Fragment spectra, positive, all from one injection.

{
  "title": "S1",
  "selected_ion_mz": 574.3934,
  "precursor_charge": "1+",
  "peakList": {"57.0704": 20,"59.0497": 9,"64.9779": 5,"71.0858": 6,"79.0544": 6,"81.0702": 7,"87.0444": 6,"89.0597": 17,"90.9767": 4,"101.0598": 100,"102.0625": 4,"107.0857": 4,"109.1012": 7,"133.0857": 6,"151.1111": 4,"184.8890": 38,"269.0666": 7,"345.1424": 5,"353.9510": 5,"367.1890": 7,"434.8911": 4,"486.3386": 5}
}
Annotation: Low-mass fragments fit 109.1012 C8H13+, 89.0597 C4H9O2+, 87.0444 C4H7O2+, 81.0702 C6H9+, 79.0544 C6H7+, 71.0858 C5H11+, 59.0497 C3H7O+, 57.0704 C4H9+. Commonly read as 89.0597 (polyethylene glycol unit), though other structures fit. RT = 314 s

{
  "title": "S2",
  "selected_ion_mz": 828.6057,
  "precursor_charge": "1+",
  "peakList": {"69.0702": [4, "C5H9+"],"87.0443": [4, "C4H7O2+"],"89.0598": [31, "C4H9O2+"],"133.0860": [18, "C6H13O3+"],"177.1127": [5, "C8H17O4+"],"309.2782": [100, "C20H37O2+"],"310.2817": 18}
}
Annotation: [M+NH4]+ of C42H82O14; a weak lead is CCCCCCCCC=CCCCCCCCC(=O)OCCOCCOCCOCCOCCOCCOCCOCCOCCOCCOCCOCCO or something close to it. Estimated probability 0.69. RT = 316 s.
Chance of each structure for C42H82O14 [M+NH4]+: CCCCCCCCC=CCCCCCCCC(=O)OCCOCCOCCOCCOCCOCCOCCOCCOCCOCCOCCOCCO: 0.69; none of these: 0.31

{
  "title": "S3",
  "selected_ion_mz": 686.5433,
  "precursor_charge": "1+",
  "peakList": {"57.0704": [25, "C4H9+"],"59.0496": [6, "C3H7O+"],"59.0609": 7,"71.0859": [33, "C5H11+"],"73.0287": [8, "C3H5O2+"],"73.0650": [10, "C4H9O+"],"83.0857": [7, "C6H11+"],"85.1014": [20, "C6H13+"],"87.0441": [11, "C4H7O2+"],"89.0598": [100, "C4H9O2+"],"90.0628": 5,"117.0908": [9, "C6H13O2+"],"133.0859": [55, "C6H13O3+"],"177.1127": [19, "C8H17O4+"],"447.3460": 6}
}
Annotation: [M+NH4]+ of C35H72O11; a weak lead is CCCCCCCCCCCCCCCOCCOCCOCCOCCOCCOCCOCCOCCOCCOCCO or something close to it. Class: Organooxygen compounds. Estimated probability 0.53. RT = 316 s.
Chance of each structure for C35H72O11 [M+NH4]+: CCCCCCCCCCCCCCCOCCOCCOCCOCCOCCOCCOCCOCCOCCOCCO: 0.40; none of these: 0.60

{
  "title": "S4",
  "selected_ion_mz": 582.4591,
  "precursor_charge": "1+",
  "peakList": {"57.0704": [11, "C4H9+"],"59.0496": [11, "C3H7O+"],"71.0858": [8, "C5H11+"],"85.1013": [6, "C6H13+"],"87.0442": [20, "C4H7O2+"],"89.0598": [21, "C4H9O2+"],"117.0911": [5, "C6H13O2+"],"133.0859": [14, "C6H13O3+"],"283.2627": [100, "C18H35O2+"],"284.2662": 19}
}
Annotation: Likely CCCCCCCCCCCCCCCC(=O)OCCOCCOCCOCCOCCOCCOCCO or a close isomer (C30H60O9, [M+NH4]+). Estimated probability 0.71. RT = 317 s.
Chance of each structure for C30H60O9 [M+NH4]+: CCCCCCCCCCCCCCCC(=O)OCCOCCOCCOCCOCCOCCOCCO: 0.71; none of these: 0.29

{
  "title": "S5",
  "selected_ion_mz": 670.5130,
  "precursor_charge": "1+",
  "peakList": {"57.0704": [7, "C4H9+"],"59.0497": [11, "C3H7O+"],"71.0860": [8, "C5H11+"],"87.0442": [8, "C4H7O2+"],"89.0599": [29, "C4H9O2+"],"133.0859": [16, "C6H13O3+"],"283.2629": [100, "C18H35O2+"],"284.2661": 16}
}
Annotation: Likely CCCCCCCCCCCCCCCC(=O)OCCOCCOCCOCCOCCOCCOCCOCCOCCO or a close isomer (C34H68O11, [M+NH4]+). Class: Fatty Acyls. Estimated probability 0.74. RT = 315 s.
Chance of each structure for C34H68O11 [M+NH4]+: CCCCCCCCCCCCCCCC(=O)OCCOCCOCCOCCOCCOCCOCCOCCOCCO: 0.74; none of these: 0.26

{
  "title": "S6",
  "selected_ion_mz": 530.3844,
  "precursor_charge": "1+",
  "peakList": {"71.0496": [24, "C4H7O+"],"95.0856": [37, "C7H11+"],"107.0856": [20, "C8H11+"],"109.1012": [24, "C8H13+"],"121.1012": [20, "C9H13+"],"135.1167": [21, "C10H15+"],"151.0758": [27, "C9H11O2+"],"161.1325": [20, "C12H17+"],"185.1325": [33, "C14H17+"],"187.1481": [24, "C14H19+"],"189.1637": [27, "C14H21+"],"191.1795": [100, "C14H23+"],"203.1435": [41, "C14H19O+"],"203.1800": [24, "C15H23+"],"217.1950": [20, "C16H25+"],"223.0606": [23, "C11H11O5+"],"251.0551": 59,"263.1638": [29, "C16H23O3+"],"269.0651": 34,"435.3252": [27, "C30H43O2+ loss of C2H9NO3"],"453.3360": [59, "C30H45O3+ loss of C2H7NO2"],"454.3398": 26}
}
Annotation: Likely formula C32H48O5 ([M+NH4]+, ion C32H52NO5+). Estimated probability 0.75. RT = 317 s.
Chance of each structure for C32H48O5 [M+NH4]+: CC(=O)OC1CCC2(C)C(CCC3(C)C2CCC2C4=C(C(C)C)C(=O)CC4(C(=O)O)CCC23C)C1(C)C: 0.09; CC(=O)OC1CCC2(C)C(CCC3(C)C2CC=C2C4CC5(C)C(=O)OC5C(O)C4(C)CCC23C)C1(C)C: 0.03; none of these: 0.88

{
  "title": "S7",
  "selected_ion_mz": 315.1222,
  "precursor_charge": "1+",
  "peakList": {"105.0336": [17, "C7H5O+ benzoyl"],"149.0599": [100, "C9H9O2+ (*CCOC(=O)c1ccccc1)"],"150.0632": 10}
}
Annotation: [M+H]+ of C18H18O5, probably Diethylene glycol dibenzoate, O=C(OCCOCCOC(=O)c1ccccc1)c1ccccc1. Estimated probability 0.84. RT = 315 s.
Chance of each structure for C18H18O5 [M+H]+: Diethylene glycol dibenzoate, O=C(OCCOCCOC(=O)c1ccccc1)c1ccccc1: 0.84; none of these: 0.16

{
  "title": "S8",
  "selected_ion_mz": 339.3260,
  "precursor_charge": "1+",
  "peakList": {"57.0704": [100, "C4H9+"],"67.0546": [14, "C5H7+"],"69.0703": [76, "C5H9+"],"71.0859": [99, "C5H11+"],"81.0702": [53, "C6H9+"],"83.0857": [60, "C6H11+"],"85.1013": [71, "C6H13+"],"95.0856": [72, "C7H11+"],"97.1013": [68, "C7H13+"],"107.0855": [30, "C8H11+"],"109.1011": [35, "C8H13+"],"111.0803": [14, "C7H11O+"],"111.1171": [29, "C8H15+"],"121.1012": [51, "C9H13+"],"123.1170": [28, "C9H15+"],"135.1170": [46, "C10H15+"],"139.1119": [22, "C9H15O+"],"149.1328": [33, "C11H17+ loss of C11H26O2"],"163.1479": [23, "C12H19+ loss of C10H24O2"],"184.8890": 42,"303.3039": [22, "C22H39+ loss of 2 H2O"],"321.3152": [20, "C22H41O+ loss of H2O"]}
}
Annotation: [M+H-H2O]+ of C22H44O3; a weak lead is 8-hydroxydocosanoic acid, CCCCCCCCCCCCCCC(O)CCCCCCC(=O)O or something close to it. Class: Fatty Acyls. Estimated probability 0.51. RT = 317 s

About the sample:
Organism or sample type: Homo sapiens
MS platform: Q Exactive
Sample metadata: method: C18 reverse phase, positive ESI, Q Exactive; material: oral cavity swab; time: day 5; extract: ethanol-water (9:1)
